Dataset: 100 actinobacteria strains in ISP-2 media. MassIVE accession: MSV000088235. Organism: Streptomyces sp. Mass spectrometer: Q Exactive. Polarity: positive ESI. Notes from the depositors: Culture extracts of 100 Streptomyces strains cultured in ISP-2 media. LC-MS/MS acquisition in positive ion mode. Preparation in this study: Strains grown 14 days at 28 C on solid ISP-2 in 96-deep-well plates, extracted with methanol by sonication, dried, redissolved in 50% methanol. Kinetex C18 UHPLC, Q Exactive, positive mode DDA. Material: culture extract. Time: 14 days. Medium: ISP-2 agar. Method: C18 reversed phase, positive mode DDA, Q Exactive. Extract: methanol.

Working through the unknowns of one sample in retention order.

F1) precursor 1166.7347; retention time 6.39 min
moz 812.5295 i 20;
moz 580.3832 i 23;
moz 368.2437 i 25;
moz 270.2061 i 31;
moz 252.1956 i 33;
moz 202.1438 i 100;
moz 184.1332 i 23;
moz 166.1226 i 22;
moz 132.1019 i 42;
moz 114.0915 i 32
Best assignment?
Tentatively Linearmycin B, CC(=CC=CC=CC=CC=CCCC=CC(C)C(O)C(C)C(O)C=CC=CC=CC=CC=CCC(O)C(C)C(=O)CC(O)CC(O)CC(O)C=CCC(O)CC(O)CC(O)CC(O)C=CCC(O)C=CCC(O)CC(O)CCCN)C(=O)O or a related isomer (C66H103NO16, [M+H]+). (p = 0.51).
Chance of each structure for C66H103NO16 [M+H]+: Linearmycin B, CC(=CC=CC=CC=CC=CCCC=CC(C)C(O)C(C)C(O)C=CC=CC=CC=CC=CCC(O)C(C)C(=O)CC(O)CC(O)CC(O)C=CCC(O)CC(O)CC(O)CC(O)C=CCC(O)C=CCC(O)CC(O)CCCN)C(=O)O (0.29) | none of these (0.71)
Annotated peaks: 812.5295 C47H74NO10+ | 368.2437 C20H34NO5+ | 270.2061 C15H28NO3+ | 252.1956 C15H26NO2+ | 202.1438 C10H20NO3+ | 184.1332 C10H18NO2+ | 166.1226 C10H16NO+ | 132.1019 C6H14NO2+ | 114.0915 C6H12NO+

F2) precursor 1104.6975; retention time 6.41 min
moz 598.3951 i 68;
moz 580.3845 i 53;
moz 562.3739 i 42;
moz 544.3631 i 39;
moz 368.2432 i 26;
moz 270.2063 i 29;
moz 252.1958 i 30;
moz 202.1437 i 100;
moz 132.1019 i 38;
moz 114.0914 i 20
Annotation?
Ion formula probably C64H98NO14+. This ion alone may not settle the call. (p = 0.75).
Annotated peaks: 368.2432 C20H34NO5+ | 270.2063 C15H28NO3+ | 252.1958 C15H26NO2+ | 202.1437 C10H20NO3+ | 132.1019 C6H14NO2+ | 114.0914 C6H12NO+

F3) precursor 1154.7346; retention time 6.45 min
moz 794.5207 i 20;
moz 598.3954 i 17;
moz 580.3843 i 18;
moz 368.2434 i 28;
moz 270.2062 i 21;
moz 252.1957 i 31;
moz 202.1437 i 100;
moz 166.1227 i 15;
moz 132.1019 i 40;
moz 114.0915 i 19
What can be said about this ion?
Ion formula probably C65H104NO16+. (p = 0.51).
Annotated peaks: 794.5207 C47H72NO9+ | 368.2434 C20H34NO5+ | 270.2062 C15H28NO3+ | 252.1957 C15H26NO2+ | 202.1437 C10H20NO3+ | 166.1227 C10H16NO+ | 132.1019 C6H14NO2+ | 114.0915 C6H12NO+

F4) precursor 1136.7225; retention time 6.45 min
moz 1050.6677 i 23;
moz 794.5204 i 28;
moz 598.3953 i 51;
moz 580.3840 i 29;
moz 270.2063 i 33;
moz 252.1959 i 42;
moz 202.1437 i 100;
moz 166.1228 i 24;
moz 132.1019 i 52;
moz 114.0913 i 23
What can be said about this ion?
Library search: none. Formula: undetermined. By mass alone: 166.1228 C10H16NO+, 132.1019 C6H14NO2+, 114.0913 C6H12NO+.

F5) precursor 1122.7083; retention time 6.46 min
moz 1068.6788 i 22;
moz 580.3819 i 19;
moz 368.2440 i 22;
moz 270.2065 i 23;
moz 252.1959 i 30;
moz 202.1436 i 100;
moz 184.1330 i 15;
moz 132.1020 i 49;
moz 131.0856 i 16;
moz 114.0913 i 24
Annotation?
Tentatively Linearmycin A, CC(=CC=CC=CC=CCCC=CC(C)C(O)C(C)C(O)C=CC=CC=CC=CC=CCC(O)C(C)C(=O)CC(O)CC(O)CC(O)C=CCC(O)CC(O)CC(O)CC(O)C=CCC(O)C=CCC(O)CC(O)CCCN)C(=O)O or a related isomer (C64H101NO16, [M+H-H2O]+). (p = 0.50).
Chance of each structure for C64H101NO16 [M+H-H2O]+: Linearmycin A, CC(=CC=CC=CC=CCCC=CC(C)C(O)C(C)C(O)C=CC=CC=CC=CC=CCC(O)C(C)C(=O)CC(O)CC(O)CC(O)C=CCC(O)CC(O)CC(O)CC(O)C=CCC(O)C=CCC(O)CC(O)CCCN)C(=O)O (0.18) | none of these (0.82)
Annotated peaks: 1068.6788 C64H94NO12+ (3 H2O lost) | 368.2440 C20H34NO5+ | 270.2065 C15H28NO3+ | 252.1959 C15H26NO2+ | 202.1436 C10H20NO3+ | 184.1330 C10H18NO2+ | 132.1020 C6H14NO2+ | 131.0856 C10H11+ | 114.0913 C6H12NO+

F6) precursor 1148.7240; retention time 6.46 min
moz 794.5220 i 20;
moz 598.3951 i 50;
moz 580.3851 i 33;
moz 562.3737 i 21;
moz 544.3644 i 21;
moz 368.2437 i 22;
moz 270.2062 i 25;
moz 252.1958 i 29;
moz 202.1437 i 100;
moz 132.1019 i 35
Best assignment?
Tentatively Linearmycin B, CC(=CC=CC=CC=CC=CCCC=CC(C)C(O)C(C)C(O)C=CC=CC=CC=CC=CCC(O)C(C)C(=O)CC(O)CC(O)CC(O)C=CCC(O)CC(O)CC(O)CC(O)C=CCC(O)C=CCC(O)CC(O)CCCN)C(=O)O or a related isomer (C66H103NO16, [M+H-H2O]+). (p = 0.51).
Chance of each structure for C66H103NO16 [M+H-H2O]+: Linearmycin B, CC(=CC=CC=CC=CC=CCCC=CC(C)C(O)C(C)C(O)C=CC=CC=CC=CC=CCC(O)C(C)C(=O)CC(O)CC(O)CC(O)C=CCC(O)CC(O)CC(O)CC(O)C=CCC(O)C=CCC(O)CC(O)CCCN)C(=O)O (0.28) | none of these (0.72)
Annotated peaks: 794.5220 C47H72NO9+ | 368.2437 C20H34NO5+ | 270.2062 C15H28NO3+ | 252.1958 C15H26NO2+ | 202.1437 C10H20NO3+ | 132.1019 C6H14NO2+

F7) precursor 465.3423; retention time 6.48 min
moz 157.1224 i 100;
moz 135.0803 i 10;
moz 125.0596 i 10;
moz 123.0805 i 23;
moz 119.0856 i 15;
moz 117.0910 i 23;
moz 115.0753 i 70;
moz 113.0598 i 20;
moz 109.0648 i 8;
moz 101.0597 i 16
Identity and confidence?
C24H49O8+; most likely C24H48O8 as [M+H]+. No structure assigned. (p = 0.82).
Annotated peaks: 157.1224 C9H17O2+ | 135.0803 C9H11O+ | 125.0596 C7H9O2+ | 123.0805 C8H11O+ | 119.0856 C9H11+ | 117.0910 C6H13O2+ | 115.0753 C6H11O2+ | 113.0598 C6H9O2+ | 109.0648 C7H9O+ | 101.0597 C5H9O2+

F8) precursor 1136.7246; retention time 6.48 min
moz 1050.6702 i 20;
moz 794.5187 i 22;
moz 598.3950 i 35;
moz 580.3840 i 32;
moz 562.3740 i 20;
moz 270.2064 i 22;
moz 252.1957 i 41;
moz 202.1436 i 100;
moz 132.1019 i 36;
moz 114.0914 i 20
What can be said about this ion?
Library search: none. Formula: undetermined. By mass alone: 132.1019 C6H14NO2+, 114.0914 C6H12NO+.

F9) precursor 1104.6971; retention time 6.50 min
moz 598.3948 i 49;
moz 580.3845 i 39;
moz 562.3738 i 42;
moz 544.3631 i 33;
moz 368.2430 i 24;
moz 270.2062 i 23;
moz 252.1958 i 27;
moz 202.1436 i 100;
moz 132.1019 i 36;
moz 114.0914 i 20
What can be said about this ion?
Ion formula probably C64H98NO14+. This ion alone may not settle the call. (p = 0.75).
Annotated peaks: 368.2430 C20H34NO5+ | 270.2062 C15H28NO3+ | 252.1958 C15H26NO2+ | 202.1436 C10H20NO3+ | 132.1019 C6H14NO2+ | 114.0914 C6H12NO+

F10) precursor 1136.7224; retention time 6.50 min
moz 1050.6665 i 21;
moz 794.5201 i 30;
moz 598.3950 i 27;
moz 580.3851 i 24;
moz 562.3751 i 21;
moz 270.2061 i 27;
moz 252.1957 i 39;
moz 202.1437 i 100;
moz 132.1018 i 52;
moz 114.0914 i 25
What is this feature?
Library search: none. Formula: undetermined. By mass alone: 132.1018 C6H14NO2+, 114.0914 C6H12NO+.

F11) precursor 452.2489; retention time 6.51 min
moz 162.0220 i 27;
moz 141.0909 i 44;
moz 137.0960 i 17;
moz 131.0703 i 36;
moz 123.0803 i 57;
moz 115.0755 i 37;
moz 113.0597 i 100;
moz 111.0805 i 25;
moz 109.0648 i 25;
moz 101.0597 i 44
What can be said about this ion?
Ion formula probably C20H38NO10+. (p = 0.55).
Annotated peaks: 141.0909 C8H13O2+ | 137.0960 C9H13O+ | 131.0703 C6H11O3+ | 123.0803 C8H11O+ | 115.0755 C6H11O2+ | 113.0597 C6H9O2+ | 111.0805 C7H11O+ | 109.0648 C7H9O+ | 101.0597 C5H9O2+

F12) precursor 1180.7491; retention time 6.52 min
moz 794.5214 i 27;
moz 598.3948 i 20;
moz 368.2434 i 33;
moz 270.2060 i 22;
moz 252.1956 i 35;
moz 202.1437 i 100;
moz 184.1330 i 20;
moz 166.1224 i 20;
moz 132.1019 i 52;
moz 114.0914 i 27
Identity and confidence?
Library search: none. Formula: undetermined. By mass alone: 132.1019 C6H14NO2+, 114.0914 C6H12NO+.

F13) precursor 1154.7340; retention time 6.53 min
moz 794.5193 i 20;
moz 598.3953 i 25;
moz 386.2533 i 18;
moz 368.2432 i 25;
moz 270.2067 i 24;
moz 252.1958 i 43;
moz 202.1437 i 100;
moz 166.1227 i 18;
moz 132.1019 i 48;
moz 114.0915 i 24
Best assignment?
Ion formula probably C65H104NO16+. (p = 0.51).
Annotated peaks: 794.5193 C47H72NO9+ | 386.2533 C20H36NO6+ | 368.2432 C20H34NO5+ | 270.2067 C15H28NO3+ | 252.1958 C15H26NO2+ | 202.1437 C10H20NO3+ | 166.1227 C10H16NO+ | 132.1019 C6H14NO2+ | 114.0915 C6H12NO+

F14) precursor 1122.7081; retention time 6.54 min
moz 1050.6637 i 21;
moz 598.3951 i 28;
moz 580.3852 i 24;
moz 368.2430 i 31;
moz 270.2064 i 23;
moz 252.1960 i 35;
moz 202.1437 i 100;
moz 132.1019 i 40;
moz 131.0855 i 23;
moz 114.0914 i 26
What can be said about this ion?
Tentatively Linearmycin A, CC(=CC=CC=CC=CCCC=CC(C)C(O)C(C)C(O)C=CC=CC=CC=CC=CCC(O)C(C)C(=O)CC(O)CC(O)CC(O)C=CCC(O)CC(O)CC(O)CC(O)C=CCC(O)C=CCC(O)CC(O)CCCN)C(=O)O or a related isomer (C64H101NO16, [M+H-H2O]+). (p = 0.50).
Chance of each structure for C64H101NO16 [M+H-H2O]+: Linearmycin A, CC(=CC=CC=CC=CCCC=CC(C)C(O)C(C)C(O)C=CC=CC=CC=CC=CCC(O)C(C)C(=O)CC(O)CC(O)CC(O)C=CCC(O)CC(O)CC(O)CC(O)C=CCC(O)C=CCC(O)CC(O)CCCN)C(=O)O (0.18) | none of these (0.82)
Annotated peaks: 368.2430 C20H34NO5+ | 270.2064 C15H28NO3+ | 252.1960 C15H26NO2+ | 202.1437 C10H20NO3+ | 132.1019 C6H14NO2+ | 131.0855 C10H11+ | 114.0914 C6H12NO+

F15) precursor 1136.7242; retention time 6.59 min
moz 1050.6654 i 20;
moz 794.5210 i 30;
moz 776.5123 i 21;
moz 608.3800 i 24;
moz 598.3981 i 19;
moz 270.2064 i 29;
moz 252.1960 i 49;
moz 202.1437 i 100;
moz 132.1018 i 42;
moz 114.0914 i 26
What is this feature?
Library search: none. Formula: undetermined. By mass alone: 132.1018 C6H14NO2+, 114.0914 C6H12NO+.

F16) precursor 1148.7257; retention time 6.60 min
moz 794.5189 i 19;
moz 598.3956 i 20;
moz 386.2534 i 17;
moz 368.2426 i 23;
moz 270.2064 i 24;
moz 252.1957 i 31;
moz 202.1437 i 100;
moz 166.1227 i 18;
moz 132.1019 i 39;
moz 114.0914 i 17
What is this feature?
Tentatively Linearmycin B, CC(=CC=CC=CC=CC=CCCC=CC(C)C(O)C(C)C(O)C=CC=CC=CC=CC=CCC(O)C(C)C(=O)CC(O)CC(O)CC(O)C=CCC(O)CC(O)CC(O)CC(O)C=CCC(O)C=CCC(O)CC(O)CCCN)C(=O)O or a related isomer (C66H103NO16, [M+H-H2O]+). (p = 0.50).
Chance of each structure for C66H103NO16 [M+H-H2O]+: Linearmycin B, CC(=CC=CC=CC=CC=CCCC=CC(C)C(O)C(C)C(O)C=CC=CC=CC=CC=CCC(O)C(C)C(=O)CC(O)CC(O)CC(O)C=CCC(O)CC(O)CC(O)CC(O)C=CCC(O)C=CCC(O)CC(O)CCCN)C(=O)O (0.28) | none of these (0.72)
Annotated peaks: 794.5189 C47H72NO9+ | 386.2534 C20H36NO6+ | 368.2426 C20H34NO5+ | 270.2064 C15H28NO3+ | 252.1957 C15H26NO2+ | 202.1437 C10H20NO3+ | 166.1227 C10H16NO+ | 132.1019 C6H14NO2+ | 114.0914 C6H12NO+

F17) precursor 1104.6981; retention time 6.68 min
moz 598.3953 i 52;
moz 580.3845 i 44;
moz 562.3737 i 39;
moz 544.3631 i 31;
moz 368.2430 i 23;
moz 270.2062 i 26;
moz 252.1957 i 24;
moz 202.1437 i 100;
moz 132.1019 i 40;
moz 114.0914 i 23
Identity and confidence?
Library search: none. Formula: undetermined. By mass alone: 132.1019 C6H14NO2+, 114.0914 C6H12NO+.

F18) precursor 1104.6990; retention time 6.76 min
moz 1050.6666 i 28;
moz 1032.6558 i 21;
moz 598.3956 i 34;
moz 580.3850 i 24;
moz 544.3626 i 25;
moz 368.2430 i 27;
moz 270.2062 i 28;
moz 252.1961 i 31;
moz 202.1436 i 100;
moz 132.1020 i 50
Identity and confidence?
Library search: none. Formula: undetermined. Losses from the precursor: 3 H2O to 1050.6666. By mass alone: 132.1020 C6H14NO2+.

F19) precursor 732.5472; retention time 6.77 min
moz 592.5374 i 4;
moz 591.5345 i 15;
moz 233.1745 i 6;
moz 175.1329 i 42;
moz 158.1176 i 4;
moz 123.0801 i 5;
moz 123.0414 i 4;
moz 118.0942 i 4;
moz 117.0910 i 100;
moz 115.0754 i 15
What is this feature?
Likely PPG (12), CC(O)COC(C)COC(C)COC(C)COC(C)COC(C)COC(C)COC(C)COC(C)COC(C)COC(C)COC(C)CO (C36H74O13, [M+NH4]+). (p = 0.86).
Chance of each structure for C36H74O13 [M+NH4]+: PPG (12), CC(O)COC(C)COC(C)COC(C)COC(C)COC(C)COC(C)COC(C)COC(C)COC(C)COC(C)COC(C)CO (0.86) | none of these (0.14)
Annotated peaks: 233.1745 C12H25O4+ | 175.1329 C9H19O3+ | 123.0801 C8H11O+ | 117.0910 C6H13O2+ | 115.0754 C6H11O2+

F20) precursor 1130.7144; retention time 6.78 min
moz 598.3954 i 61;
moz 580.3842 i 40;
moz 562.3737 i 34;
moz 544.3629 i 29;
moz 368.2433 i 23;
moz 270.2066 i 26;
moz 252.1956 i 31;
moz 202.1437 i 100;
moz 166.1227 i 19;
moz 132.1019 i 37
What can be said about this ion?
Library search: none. Formula: undetermined. By mass alone: 166.1227 C10H16NO+, 132.1019 C6H14NO2+.

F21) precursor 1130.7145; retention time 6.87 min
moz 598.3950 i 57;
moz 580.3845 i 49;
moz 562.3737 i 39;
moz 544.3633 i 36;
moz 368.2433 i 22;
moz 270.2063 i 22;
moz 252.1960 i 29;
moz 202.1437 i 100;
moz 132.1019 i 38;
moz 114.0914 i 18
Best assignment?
C66H100NO14+; most likely C33H48O7 as [2M+NH4]+. No structure assigned. This ion alone may not settle the call. (p = 0.71).
Annotated peaks: 368.2433 C20H34NO5+ | 270.2063 C15H28NO3+ | 252.1960 C15H26NO2+ | 202.1437 C10H20NO3+ | 132.1019 C6H14NO2+ | 114.0914 C6H12NO+

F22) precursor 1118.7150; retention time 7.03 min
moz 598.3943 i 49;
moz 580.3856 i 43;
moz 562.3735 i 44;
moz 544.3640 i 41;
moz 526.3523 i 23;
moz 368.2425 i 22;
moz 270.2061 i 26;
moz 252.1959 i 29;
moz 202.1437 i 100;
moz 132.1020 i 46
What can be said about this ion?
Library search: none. Formula: undetermined. By mass alone: 132.1020 C6H14NO2+.

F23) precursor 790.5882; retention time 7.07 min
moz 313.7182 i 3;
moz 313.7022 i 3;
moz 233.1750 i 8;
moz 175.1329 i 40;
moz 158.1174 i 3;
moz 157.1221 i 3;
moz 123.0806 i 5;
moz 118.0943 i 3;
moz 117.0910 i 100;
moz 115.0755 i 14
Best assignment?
Likely CC(O)COC(C)COC(C)COC(C)COC(C)COC(C)COC(C)COC(C)COC(C)COC(C)COC(C)COC(C)COC(C)CO (C39H80O14, [M+NH4]+). (p = 0.74).
Chance of each structure for C39H80O14 [M+NH4]+: CC(O)COC(C)COC(C)COC(C)COC(C)COC(C)COC(C)COC(C)COC(C)COC(C)COC(C)COC(C)COC(C)CO (0.74) | none of these (0.26)
Annotated peaks: 233.1750 C12H25O4+ | 175.1329 C9H19O3+ | 123.0806 C8H11O+ | 117.0910 C6H13O2+ | 115.0755 C6H11O2+

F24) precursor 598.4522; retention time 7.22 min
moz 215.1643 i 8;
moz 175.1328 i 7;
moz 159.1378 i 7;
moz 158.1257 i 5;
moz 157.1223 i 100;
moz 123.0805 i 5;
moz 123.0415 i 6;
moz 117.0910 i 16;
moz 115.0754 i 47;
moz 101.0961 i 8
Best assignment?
C30H64NO10+; most likely C30H60O10 as [M+NH4]+. No structure assigned. Class: Organooxygen compounds. (p = 0.86).
Chance of each structure for C30H60O10 [M+NH4]+: C=CCOCC(C)OCC(C)OCC(C)OCC(C)OCC(C)OCC(C)OCC(C)OCC(C)OCC(C)O (in silico) (0.09) | C=CCOC(C)COC(C)COC(C)COC(C)COC(C)COC(C)COC(C)COC(C)COC(C)CO (in silico) (0.06) | none of these (0.85)
Annotated peaks: 215.1643 C12H23O3+ | 175.1328 C9H19O3+ | 159.1378 C9H19O2+ | 157.1223 C9H17O2+ | 123.0805 C8H11O+ | 117.0910 C6H13O2+ | 115.0754 C6H11O2+ | 101.0961 C6H13O+

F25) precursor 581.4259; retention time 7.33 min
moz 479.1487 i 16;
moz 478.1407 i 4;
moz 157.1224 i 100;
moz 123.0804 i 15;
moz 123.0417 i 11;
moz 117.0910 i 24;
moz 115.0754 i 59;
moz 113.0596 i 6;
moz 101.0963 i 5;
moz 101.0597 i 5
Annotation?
Ion formula probably C30H61O10+. (p = 0.60).
Chance of each structure for C30H60O10 [M+H]+: C=CCOCC(C)OCC(C)OCC(C)OCC(C)OCC(C)OCC(C)OCC(C)OCC(C)OCC(C)O (in silico) (0.11) | C=CCOC(C)COC(C)COC(C)COC(C)COC(C)COC(C)COC(C)COC(C)COC(C)CO (in silico) (0.03) | none of these (0.86)
Annotated peaks: 157.1224 C9H17O2+ | 123.0804 C8H11O+ | 117.0910 C6H13O2+ | 115.0754 C6H11O2+ | 113.0596 C6H9O2+ | 101.0963 C6H13O+ | 101.0597 C5H9O2+

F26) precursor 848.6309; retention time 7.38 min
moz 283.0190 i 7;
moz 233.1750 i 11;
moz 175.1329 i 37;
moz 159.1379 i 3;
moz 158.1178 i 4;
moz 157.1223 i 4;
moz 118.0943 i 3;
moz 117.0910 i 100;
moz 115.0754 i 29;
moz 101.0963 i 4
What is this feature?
Likely CC(O)COC(C)COC(C)COC(C)COC(C)COC(C)COC(C)COC(C)COC(C)COC(C)COC(C)COC(C)COC(C)COC(C)CO (C42H86O15, [M+NH4]+). (p = 0.77).
Chance of each structure for C42H86O15 [M+NH4]+: CC(O)COC(C)COC(C)COC(C)COC(C)COC(C)COC(C)COC(C)COC(C)COC(C)COC(C)COC(C)COC(C)COC(C)CO (0.77) | none of these (0.23)
Annotated peaks: 233.1750 C12H25O4+ | 175.1329 C9H19O3+ | 158.1178 C8H16NO2+ | 117.0910 C6H13O2+ | 115.0754 C6H11O2+ | 101.0963 C6H13O+

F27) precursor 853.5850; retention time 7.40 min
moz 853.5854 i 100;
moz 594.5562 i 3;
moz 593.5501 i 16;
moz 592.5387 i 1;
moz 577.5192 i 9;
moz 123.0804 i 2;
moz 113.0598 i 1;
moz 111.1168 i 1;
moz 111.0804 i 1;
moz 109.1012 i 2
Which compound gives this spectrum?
Tentatively CC(O)COC(C)COC(C)COC(C)COC(C)COC(C)COC(C)COC(C)COC(C)COC(C)COC(C)COC(C)COC(C)COC(C)CO (C42H86O15, [M+Na]+). This ion alone may not settle the call. (p = 0.50).
Annotated peaks: 853.5854 C42H86NaO15+ (precursor) | 593.5501 C36H74NaO4+ | 577.5192 C35H70NaO4+ | 123.0804 C8H11O+ | 113.0598 C6H9O2+ | 111.1168 C8H15+ | 111.0804 C7H11O+ | 109.1012 C8H13+

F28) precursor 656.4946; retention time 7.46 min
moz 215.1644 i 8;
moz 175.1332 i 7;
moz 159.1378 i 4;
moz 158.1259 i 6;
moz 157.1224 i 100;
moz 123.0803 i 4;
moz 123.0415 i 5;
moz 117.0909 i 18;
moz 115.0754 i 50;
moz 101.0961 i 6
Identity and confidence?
C33H70NO11+; most likely C33H66O11 as [M+NH4]+. No structure assigned. (p = 0.80).
Chance of each structure for C33H66O11 [M+NH4]+: C=CCOCC(C)OCC(C)OCC(C)OCC(C)OCC(C)OCC(C)OCC(C)OCC(C)OCC(C)OCC(C)O (in silico) (0.09) | C=CCOC(C)COC(C)COC(C)COC(C)COC(C)COC(C)COC(C)COC(C)COC(C)COC(C)CO (in silico) (0.06) | C=CCOCCCOCCCOCCCOCCCOCCCOCCCOCCCOCCCOCCCOCC(C)O (0.05) | CCC(C)(C)C(=O)OCC(C)OCC(C)OCC(C)OCC(C)OCC(C)OCC(C)OCC(C)OCC(C)OCC(C)O (0.03) | none of these (0.77)
Annotated peaks: 215.1644 C12H23O3+ | 175.1332 C9H19O3+ | 159.1378 C9H19O2+ | 157.1224 C9H17O2+ | 123.0803 C8H11O+ | 117.0909 C6H13O2+ | 115.0754 C6H11O2+ | 101.0961 C6H13O+

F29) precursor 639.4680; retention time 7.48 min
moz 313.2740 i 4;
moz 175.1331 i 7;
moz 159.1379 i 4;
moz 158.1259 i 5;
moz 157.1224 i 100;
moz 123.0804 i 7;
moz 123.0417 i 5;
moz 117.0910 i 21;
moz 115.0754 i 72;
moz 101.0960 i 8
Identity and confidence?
Ion formula probably C33H67O11+. This ion alone may not settle the call. (p = 0.80).
Annotated peaks: 313.2740 C19H37O3+ | 175.1331 C9H19O3+ | 157.1224 C9H17O2+ | 123.0804 C8H11O+ | 117.0910 C6H13O2+ | 115.0754 C6H11O2+ | 101.0960 C6H13O+

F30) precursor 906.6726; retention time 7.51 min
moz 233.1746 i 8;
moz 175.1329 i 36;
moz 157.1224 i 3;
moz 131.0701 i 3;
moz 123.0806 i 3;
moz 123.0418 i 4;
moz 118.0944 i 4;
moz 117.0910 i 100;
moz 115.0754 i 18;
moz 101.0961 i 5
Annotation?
Likely CC(O)COC(C)COC(C)COC(C)COC(C)COC(C)COC(C)COC(C)COC(C)COC(C)COC(C)COC(C)COC(C)COC(C)COC(C)CO (C45H92O16, [M+NH4]+). (p = 0.75).
Chance of each structure for C45H92O16 [M+NH4]+: CC(O)COC(C)COC(C)COC(C)COC(C)COC(C)COC(C)COC(C)COC(C)COC(C)COC(C)COC(C)COC(C)COC(C)COC(C)CO (0.75) | none of these (0.25)
Annotated peaks: 233.1746 C12H25O4+ | 175.1329 C9H19O3+ | 117.0910 C6H13O2+ | 115.0754 C6H11O2+ | 101.0961 C6H13O+

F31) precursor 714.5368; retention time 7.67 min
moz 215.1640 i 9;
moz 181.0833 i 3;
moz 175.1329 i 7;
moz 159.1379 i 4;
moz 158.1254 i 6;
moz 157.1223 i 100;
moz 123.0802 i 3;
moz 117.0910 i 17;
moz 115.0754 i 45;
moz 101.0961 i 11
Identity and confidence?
Ion formula probably C36H76NO12+. (p = 0.54).
Chance of each structure for C36H72O12 [M+NH4]+: C=CCOCC(C)OCC(C)OCC(C)OCC(C)OCC(C)OCC(C)OCC(C)OCC(C)OCC(C)OCC(C)OCC(C)O (in silico) (0.09) | C=CCOC(C)COC(C)COC(C)COC(C)COC(C)COC(C)COC(C)COC(C)COC(C)COC(C)COC(C)CO (in silico) (0.04) | none of these (0.87)
Annotated peaks: 215.1640 C12H23O3+ | 175.1329 C9H19O3+ | 157.1223 C9H17O2+ | 117.0910 C6H13O2+ | 115.0754 C6H11O2+ | 101.0961 C6H13O+

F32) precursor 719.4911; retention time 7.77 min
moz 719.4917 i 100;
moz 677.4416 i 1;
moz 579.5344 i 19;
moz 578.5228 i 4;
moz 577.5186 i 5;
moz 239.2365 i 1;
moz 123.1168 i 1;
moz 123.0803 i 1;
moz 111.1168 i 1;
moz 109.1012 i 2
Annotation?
Ion formula probably C42H71O7S+.

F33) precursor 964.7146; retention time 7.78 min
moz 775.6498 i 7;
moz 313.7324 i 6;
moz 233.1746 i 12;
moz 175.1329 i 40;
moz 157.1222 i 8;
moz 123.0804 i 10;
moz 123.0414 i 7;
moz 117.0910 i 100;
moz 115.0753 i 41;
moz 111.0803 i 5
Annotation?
Likely CC(O)COC(C)COC(C)COC(C)COC(C)COC(C)COC(C)COC(C)COC(C)COC(C)COC(C)COC(C)COC(C)COC(C)COC(C)COC(C)CO (C48H98O17, [M+NH4]+). (p = 0.72).
Chance of each structure for C48H98O17 [M+NH4]+: CC(O)COC(C)COC(C)COC(C)COC(C)COC(C)COC(C)COC(C)COC(C)COC(C)COC(C)COC(C)COC(C)COC(C)COC(C)COC(C)CO (0.72) | none of these (0.28)
Annotated peaks: 233.1746 C12H25O4+ | 175.1329 C9H19O3+ | 157.1222 C9H17O2+ | 123.0804 C8H11O+ | 117.0910 C6H13O2+ | 115.0753 C6H11O2+ | 111.0803 C7H11O+

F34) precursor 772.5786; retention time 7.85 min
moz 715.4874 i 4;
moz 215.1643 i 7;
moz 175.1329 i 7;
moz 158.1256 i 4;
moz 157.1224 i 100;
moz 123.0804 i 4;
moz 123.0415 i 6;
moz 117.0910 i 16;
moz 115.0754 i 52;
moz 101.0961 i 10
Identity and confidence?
Ion formula probably C39H82NO13+. (p = 0.53).
Chance of each structure for C39H78O13 [M+NH4]+: C=CCOCC(C)OCC(C)OCC(C)OCC(C)OCC(C)OCC(C)OCC(C)OCC(C)OCC(C)OCC(C)OCC(C)OCC(C)O (in silico) (0.09) | C=CCOC(C)COC(C)COC(C)COC(C)COC(C)COC(C)COC(C)COC(C)COC(C)COC(C)COC(C)COC(C)CO (in silico) (0.04) | none of these (0.87)
Annotated peaks: 215.1643 C12H23O3+ | 175.1329 C9H19O3+ | 157.1224 C9H17O2+ | 123.0804 C8H11O+ | 117.0910 C6H13O2+ | 115.0754 C6H11O2+ | 101.0961 C6H13O+
